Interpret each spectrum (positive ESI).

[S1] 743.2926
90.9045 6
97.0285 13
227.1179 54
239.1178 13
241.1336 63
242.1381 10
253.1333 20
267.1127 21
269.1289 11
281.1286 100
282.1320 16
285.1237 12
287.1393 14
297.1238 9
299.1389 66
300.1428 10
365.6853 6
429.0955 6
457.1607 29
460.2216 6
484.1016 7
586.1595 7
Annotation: Ion formula probably C39H43N4O11+. Class: Tetrapyrroles and derivatives. Retention 4.4 min.
Peak formulas, by exact mass: m/z 97.0285 C5H5O2+; m/z 227.1179 C14H15N2O+; m/z 239.1178 C15H15N2O+; m/z 241.1336 C15H17N2O+; m/z 253.1333 C16H17N2O+; m/z 267.1127 C16H15N2O2+; m/z 269.1289 C16H17N2O2+; m/z 281.1286 C17H17N2O2+; m/z 285.1237 C16H17N2O3+; m/z 287.1393 C16H19N2O3+; m/z 297.1238 C17H17N2O3+; m/z 299.1389 C17H19N2O3+; m/z 457.1607 C23H25N2O8+

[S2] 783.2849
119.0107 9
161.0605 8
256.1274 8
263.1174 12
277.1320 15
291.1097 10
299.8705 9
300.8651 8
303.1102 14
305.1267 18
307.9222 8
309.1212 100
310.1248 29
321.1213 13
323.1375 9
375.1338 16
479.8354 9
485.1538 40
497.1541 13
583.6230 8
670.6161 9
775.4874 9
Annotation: [M+Na]+ of C39H44N4O12; a weak lead is C=CC1=C(C)C(=Cc2[nH]c(Cc3[nH]c(C=C4NC(=O)C(C)=C4C=C)c(C)c3CCC(=O)OC3C(O)C(O)OC(C(=O)O)C3O)c(CCC(=O)O)c2C)NC1=O or something close to it. Class: Tetrapyrroles and derivatives. This ion alone may not settle the call. Retention 4.5 min.
Peak formulas, by exact mass: m/z 119.0107 C5H4NaO2+; m/z 161.0605 C10H9O2+; m/z 256.1274 C9H19N3NaO4+; m/z 263.1174 C17H15N2O+; m/z 277.1320 C16H18N2NaO+; m/z 291.1097 C13H15N4O4+; m/z 305.1267 C17H18N2NaO2+; m/z 309.1212 C16H18N2NaO3+; m/z 321.1213 C17H18N2NaO3+; m/z 323.1375 C17H20N2NaO3+; m/z 375.1338 C22H19N2O4+

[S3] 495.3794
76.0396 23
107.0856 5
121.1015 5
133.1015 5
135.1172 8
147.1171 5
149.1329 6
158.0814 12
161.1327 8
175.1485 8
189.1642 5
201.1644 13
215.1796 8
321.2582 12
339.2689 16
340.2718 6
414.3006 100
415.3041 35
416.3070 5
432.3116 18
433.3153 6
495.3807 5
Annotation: Ion formula probably C28H51N2O5+. Class: Steroids and steroid derivatives. Retention 4.4 min.
Peak formulas, by exact mass: m/z 76.0396 C2H6NO2+; m/z 107.0856 C8H11+; m/z 121.1015 C9H13+; m/z 133.1015 C10H13+; m/z 135.1172 C10H15+; m/z 147.1171 C11H15+; m/z 149.1329 C11H17+; m/z 158.0814 C7H12NO3+; m/z 161.1327 C12H17+; m/z 175.1485 C13H19+; m/z 189.1642 C14H21+; m/z 201.1644 C15H21+; m/z 215.1796 C16H23+; m/z 414.3006 C26H40NO3+ (loss of C2H11NO2); m/z 432.3116 C26H42NO4+ (loss of C2H9NO); m/z 495.3807 C28H51N2O5+ (precursor)
Structure candidates for C28H47NO5 [M+NH4]+, most likely first: CCOC(=O)CNC(=O)CCC(C)C1CCC2C3CCC4CC(O)CCC4(C)C3CC(O)C12C, p=0.06; CCOC(=O)CNC(=O)CCC(C)C1CCC2C3C(O)CC4CC(O)CCC4(C)C3CCC12C, p=0.06; CCOC1CCC2(C)C(C1)CC(O)C1C2CCC2(C)C(C(C)CCC(=O)NCC(=O)O)CCC12 (in silico), p=0.03; none of these, p=0.85

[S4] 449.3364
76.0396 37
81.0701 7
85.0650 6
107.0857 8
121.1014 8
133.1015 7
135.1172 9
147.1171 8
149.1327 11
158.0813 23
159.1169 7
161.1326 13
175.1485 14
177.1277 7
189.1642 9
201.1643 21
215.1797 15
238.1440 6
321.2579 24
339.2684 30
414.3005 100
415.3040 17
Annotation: Ion formula probably C26H45N2O4+. Retention 4.4 min.
Peak formulas, by exact mass: m/z 76.0396 C2H6NO2+; m/z 81.0701 C6H9+; m/z 85.0650 C5H9O+; m/z 107.0857 C8H11+; m/z 121.1014 C9H13+; m/z 133.1015 C10H13+; m/z 135.1172 C10H15+; m/z 147.1171 C11H15+; m/z 149.1327 C11H17+; m/z 158.0813 C7H12NO3+; m/z 159.1169 C12H15+; m/z 161.1326 C12H17+; m/z 175.1485 C13H19+; m/z 177.1277 C12H17O+; m/z 189.1642 C14H21+; m/z 201.1643 C15H21+; m/z 215.1797 C16H23+; m/z 238.1440 C13H20NO3+; m/z 321.2579 C24H33+; m/z 339.2684 C24H35O+; m/z 414.3005 C26H40NO3+ (loss of H2O + NH3)
Structure candidates for C26H41NO4 [M+NH4]+, most likely first: CC(CCC(=O)NCC(=O)O)C1CCC2C3CC=C4CC(O)CCC4(C)C3CCC12C, p=0.12; none of these, p=0.88

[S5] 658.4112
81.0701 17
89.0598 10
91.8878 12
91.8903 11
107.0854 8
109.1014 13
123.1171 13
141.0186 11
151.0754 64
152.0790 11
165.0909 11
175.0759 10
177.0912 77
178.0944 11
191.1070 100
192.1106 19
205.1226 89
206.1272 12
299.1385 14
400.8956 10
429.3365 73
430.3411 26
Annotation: Fragments with one fitting formula: 141.0186 C6H5O4+, 123.1171 C9H15+, 109.1014 C8H13+, 107.0854 C8H11+, 89.0598 C4H9O2+, 81.0701 C6H9+. Retention 4.5 min.

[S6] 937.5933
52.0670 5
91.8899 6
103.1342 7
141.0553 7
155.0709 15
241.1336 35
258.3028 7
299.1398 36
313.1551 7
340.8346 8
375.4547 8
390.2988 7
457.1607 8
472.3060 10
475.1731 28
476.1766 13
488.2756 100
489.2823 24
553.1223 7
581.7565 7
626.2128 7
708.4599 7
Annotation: Fragments with one fitting formula: 155.0709 C8H11O3+, 141.0553 C7H9O3+. Retention 4.4 min.

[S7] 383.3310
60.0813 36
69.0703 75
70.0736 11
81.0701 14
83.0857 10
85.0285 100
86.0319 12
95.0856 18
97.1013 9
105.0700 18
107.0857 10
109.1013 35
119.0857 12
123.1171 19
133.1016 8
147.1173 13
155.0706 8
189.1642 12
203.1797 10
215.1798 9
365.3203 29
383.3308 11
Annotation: Composition C27H43O+; not identified further. Class: Steroids and steroid derivatives. Possibly formed in the source. Retention 4.4 min.
Peak formulas, by exact mass: m/z 69.0703 C5H9+; m/z 81.0701 C6H9+; m/z 83.0857 C6H11+; m/z 95.0856 C7H11+; m/z 97.1013 C7H13+; m/z 105.0700 C8H9+; m/z 107.0857 C8H11+; m/z 109.1013 C8H13+; m/z 119.0857 C9H11+; m/z 123.1171 C9H15+; m/z 133.1016 C10H13+; m/z 147.1173 C11H15+; m/z 189.1642 C14H21+; m/z 203.1797 C15H23+; m/z 215.1798 C16H23+; m/z 365.3203 C27H41+ (loss of H2O); m/z 383.3308 C27H43O+ (precursor)

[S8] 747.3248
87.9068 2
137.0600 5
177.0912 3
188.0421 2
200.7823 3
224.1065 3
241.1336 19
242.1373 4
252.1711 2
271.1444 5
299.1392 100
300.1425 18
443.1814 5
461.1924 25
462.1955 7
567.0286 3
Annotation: [M+H]+ of C39H46N4O11; a weak lead is C=CC1=C(C)C(=Cc2[nH]c(Cc3[nH]c(C=C4NC(=O)C(C)=C4C=C)c(C)c3CCC(=O)OCC3OC(O)C(O)C(O)C3O)c(CCC(=O)O)c2C)NC1=O or something close to it. Retention 4.5 min.
Peak formulas, by exact mass: m/z 137.0600 C8H9O2+; m/z 241.1336 C15H17N2O+; m/z 271.1444 C16H19N2O2+; m/z 299.1392 C17H19N2O3+; m/z 443.1814 C23H27N2O7+; m/z 461.1924 C23H29N2O8+
Structure candidates for C39H46N4O11 [M+H]+, most likely first: C=CC1=C(C)C(=Cc2[nH]c(Cc3[nH]c(C=C4NC(=O)C(C)=C4C=C)c(C)c3CCC(=O)OCC3OC(O)C(O)C(O)C3O)c(CCC(=O)O)c2C)NC1=O, p=0.08; C=CC1=C(C)C(=Cc2[nH]c(Cc3[nH]c(C=C4NC(=O)C(C)=C4C=C)c(C)c3CCC(=O)O)c(CCC(=O)OC3OC(CO)C(O)C(O)C3O)c2C)NC1=O, p=0.08; C=CC1=C(C)C(=Cc2[nH]c(Cc3[nH]c(C=C4NC(=O)C(C)=C4C=C)c(C)c3CCC(=O)O)c(CCC(=O)OC3C(O)OC(CO)C(O)C3O)c2C)NC1=O (in silico), p=0.03; none of these, p=0.81

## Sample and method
Sample origin: Homo sapiens
MS platform: Q Exactive
Preparation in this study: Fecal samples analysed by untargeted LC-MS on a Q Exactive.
Material: feces
Clinical group: inflammatory bowel disease
Data set: IBD Stool Samples Metabolomics
Keywords: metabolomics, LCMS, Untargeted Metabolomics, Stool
